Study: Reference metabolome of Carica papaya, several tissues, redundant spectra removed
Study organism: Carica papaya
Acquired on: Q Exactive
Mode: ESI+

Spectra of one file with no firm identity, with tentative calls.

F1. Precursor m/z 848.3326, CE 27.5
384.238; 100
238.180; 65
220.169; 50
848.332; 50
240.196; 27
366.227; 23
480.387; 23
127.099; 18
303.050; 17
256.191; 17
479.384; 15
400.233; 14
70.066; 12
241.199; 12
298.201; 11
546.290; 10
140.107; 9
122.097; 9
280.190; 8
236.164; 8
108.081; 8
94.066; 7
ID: Fragments with one fitting formula: 122.097 C8H12N+, 108.081 C7H10N+, 94.066 C6H8N+, 70.066 C4H8N+.

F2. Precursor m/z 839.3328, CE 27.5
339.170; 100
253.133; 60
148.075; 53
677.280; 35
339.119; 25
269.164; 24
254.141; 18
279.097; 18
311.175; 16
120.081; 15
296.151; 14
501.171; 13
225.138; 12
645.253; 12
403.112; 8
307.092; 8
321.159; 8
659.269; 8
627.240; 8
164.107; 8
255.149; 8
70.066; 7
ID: Neutral losses: C6H10O5 to 677.280. Fragments with one fitting formula: 120.081 C8H10N+, 70.066 C4H8N+.

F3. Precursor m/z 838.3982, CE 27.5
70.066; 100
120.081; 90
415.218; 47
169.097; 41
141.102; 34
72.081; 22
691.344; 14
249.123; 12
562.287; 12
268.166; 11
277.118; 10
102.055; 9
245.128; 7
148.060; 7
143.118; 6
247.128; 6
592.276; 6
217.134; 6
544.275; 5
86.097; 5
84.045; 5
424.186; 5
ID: Tentative composition C41H56N7O12+.
Candidates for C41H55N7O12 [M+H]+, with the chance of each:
  35% CC(C)CC(NC(=O)C(CC(=O)O)NC(=O)C(C)N)C(=O)N1CCCC1C(=O)NC(Cc1ccccc1)C(=O)NC(CCC(=O)O)C(=O)NC(Cc1ccccc1)C(=O)O
  65% not listed
Annotated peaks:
  70.066 C4H8N+
  72.081 C4H10N+
  84.045 C4H6NO+
  86.097 C5H12N+
  102.055 C4H8NO2+
  120.081 C8H10N+
  141.102 C7H13N2O+
  143.118 C7H15N2O+
  148.060 C5H10NO4+
  169.097 C8H13N2O2+
  217.134 C13H17N2O+
  245.128 C14H17N2O2+
  247.128 C10H19N2O5+
  249.123 C13H17N2O3+
  268.166 C13H22N3O3+
  277.118 C14H17N2O4+

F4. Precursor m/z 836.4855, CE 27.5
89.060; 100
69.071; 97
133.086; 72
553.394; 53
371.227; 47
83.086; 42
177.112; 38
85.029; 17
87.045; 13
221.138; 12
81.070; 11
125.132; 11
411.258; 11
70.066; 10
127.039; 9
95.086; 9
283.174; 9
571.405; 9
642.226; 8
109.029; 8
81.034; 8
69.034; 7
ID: Fragments with one fitting formula: 125.132 C9H17+, 109.029 C6H5O2+, 95.086 C7H11+, 89.060 C4H9O2+, 87.045 C4H7O2+, 85.029 C4H5O2+, 83.086 C6H11+, 81.070 C6H9+, 81.034 C5H5O+, 70.066 C4H8N+, 69.071 C5H9+, 69.034 C4H5O+.

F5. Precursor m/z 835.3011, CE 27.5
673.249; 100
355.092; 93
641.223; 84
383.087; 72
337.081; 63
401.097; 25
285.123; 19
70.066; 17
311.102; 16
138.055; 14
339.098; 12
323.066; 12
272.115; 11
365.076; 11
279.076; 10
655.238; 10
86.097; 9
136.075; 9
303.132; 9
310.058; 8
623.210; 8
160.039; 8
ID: Neutral losses: C6H10O5 to 673.249, C6H12O6 to 655.238. Fragments with one fitting formula: 86.097 C5H12N+, 70.066 C4H8N+.

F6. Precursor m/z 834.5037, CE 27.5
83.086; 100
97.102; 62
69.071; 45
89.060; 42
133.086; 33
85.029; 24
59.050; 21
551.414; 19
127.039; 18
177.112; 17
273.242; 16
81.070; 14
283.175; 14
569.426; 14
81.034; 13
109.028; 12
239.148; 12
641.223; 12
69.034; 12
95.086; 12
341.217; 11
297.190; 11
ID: Fragments with one fitting formula: 97.102 C7H13+, 95.086 C7H11+, 89.060 C4H9O2+, 85.029 C4H5O2+, 83.086 C6H11+, 81.070 C6H9+, 81.034 C5H5O+, 69.071 C5H9+, 69.034 C4H5O+, 59.050 C3H7O+.

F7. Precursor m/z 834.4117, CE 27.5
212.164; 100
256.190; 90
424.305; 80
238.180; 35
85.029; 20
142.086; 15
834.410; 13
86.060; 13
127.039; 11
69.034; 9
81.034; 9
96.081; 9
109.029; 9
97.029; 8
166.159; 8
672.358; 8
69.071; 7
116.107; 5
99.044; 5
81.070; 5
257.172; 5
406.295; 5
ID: Tentative composition C39H64NO18+.
Annotated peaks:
  69.034 C4H5O+
  69.071 C5H9+
  81.034 C5H5O+
  81.070 C6H9+
  85.029 C4H5O2+
  86.060 C4H8NO+
  96.081 C6H10N+
  97.029 C5H5O2+
  99.044 C5H7O2+
  109.029 C6H5O2+
  116.107 C6H14NO+
  127.039 C6H7O3+
  142.086 C7H12NO2+
  166.159 C11H20N+
  212.164 C12H22NO2+
  238.180 C14H24NO2+
  256.190 C14H26NO3+
  406.295 C24H40NO4+
  424.305 C24H42NO5+
  834.410 C39H64NO18+ precursor

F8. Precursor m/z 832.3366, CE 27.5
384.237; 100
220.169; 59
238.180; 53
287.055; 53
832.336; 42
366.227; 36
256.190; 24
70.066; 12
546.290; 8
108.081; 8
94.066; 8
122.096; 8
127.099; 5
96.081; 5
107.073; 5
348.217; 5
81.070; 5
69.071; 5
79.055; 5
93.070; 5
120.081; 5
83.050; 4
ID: Fragments with one fitting formula: 122.096 C8H12N+, 108.081 C7H10N+, 96.081 C6H10N+, 94.066 C6H8N+, 70.066 C4H8N+.
